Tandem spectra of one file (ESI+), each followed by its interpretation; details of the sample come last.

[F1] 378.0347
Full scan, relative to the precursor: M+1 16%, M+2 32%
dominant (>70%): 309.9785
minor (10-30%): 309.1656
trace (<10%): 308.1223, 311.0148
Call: Likely inorganic or metal-containing ion. This scan alone may not settle the call. Retention 8.5 min. Energy setting: 35.

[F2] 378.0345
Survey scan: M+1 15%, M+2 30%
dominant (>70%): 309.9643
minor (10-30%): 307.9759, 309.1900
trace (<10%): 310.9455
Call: Likely inorganic or metal-containing ion. This scan alone may not settle the call. Retention 8.5 min. Energy setting: 35.

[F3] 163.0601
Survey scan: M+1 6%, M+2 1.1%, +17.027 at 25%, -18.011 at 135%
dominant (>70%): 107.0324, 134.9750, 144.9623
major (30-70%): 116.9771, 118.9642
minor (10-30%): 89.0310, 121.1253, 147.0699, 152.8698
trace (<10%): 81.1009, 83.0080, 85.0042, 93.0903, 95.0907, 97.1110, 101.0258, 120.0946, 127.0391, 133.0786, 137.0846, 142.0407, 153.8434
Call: Tentative composition C6H11O5+. This ion alone may not settle the call. Much of the strong signal is not assigned to this ion. Retention 8.5 min. Energy setting: 35.

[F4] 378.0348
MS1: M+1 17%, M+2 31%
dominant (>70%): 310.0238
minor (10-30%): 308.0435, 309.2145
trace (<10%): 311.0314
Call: Likely inorganic or metal-containing ion. This scan alone may not settle the call. Retention 8.6 min. Energy setting: 35.

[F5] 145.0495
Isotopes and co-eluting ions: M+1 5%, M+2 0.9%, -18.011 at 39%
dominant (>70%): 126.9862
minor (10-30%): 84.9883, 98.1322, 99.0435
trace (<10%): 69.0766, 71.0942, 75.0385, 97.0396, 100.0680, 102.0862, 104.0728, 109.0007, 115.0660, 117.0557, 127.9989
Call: Tentative composition C6H9O4+. This scan alone may not settle the call. Much of the strong signal is not assigned to this ion. Retention 8.5 min. Energy setting: 35.

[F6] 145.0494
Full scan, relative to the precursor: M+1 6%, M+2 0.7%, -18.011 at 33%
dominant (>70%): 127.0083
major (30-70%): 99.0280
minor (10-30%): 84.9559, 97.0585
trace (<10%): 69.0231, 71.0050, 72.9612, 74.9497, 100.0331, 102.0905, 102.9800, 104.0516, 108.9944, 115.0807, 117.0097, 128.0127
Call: Tentative composition C6H9O4+. This scan alone may not settle the call. Much of the strong signal is not assigned to this ion. Retention 8.5 min. Energy setting: 35.

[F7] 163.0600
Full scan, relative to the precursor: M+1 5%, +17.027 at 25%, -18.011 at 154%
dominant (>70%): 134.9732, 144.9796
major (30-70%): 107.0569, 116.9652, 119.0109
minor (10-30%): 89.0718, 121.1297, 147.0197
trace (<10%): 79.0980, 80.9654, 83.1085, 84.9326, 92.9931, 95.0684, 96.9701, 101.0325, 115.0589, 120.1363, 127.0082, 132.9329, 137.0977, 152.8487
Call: Tentative composition C6H11O5+. This scan alone may not settle the call. Much of the strong signal is not assigned to this ion. Retention 8.5 min. Energy setting: 35.

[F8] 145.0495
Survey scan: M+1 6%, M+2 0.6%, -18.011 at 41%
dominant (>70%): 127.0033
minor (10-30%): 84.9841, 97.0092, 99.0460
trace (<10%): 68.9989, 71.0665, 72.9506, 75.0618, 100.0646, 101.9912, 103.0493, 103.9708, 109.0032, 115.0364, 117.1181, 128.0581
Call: Tentative composition C6H9O4+. Much of the strong signal is not assigned to this ion. Retention 8.6 min. Energy setting: 35.

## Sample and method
Listed for the study as a whole: Jatropha curcas, blank sample
Mass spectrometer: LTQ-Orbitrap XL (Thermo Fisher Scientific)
This injection: isolate: KDRI2022_SE15_JC0003; dev stage: stage 3; tissue: fruit
Study: Comparison of fruit metabolites among developmental stages of Jatropha curcas
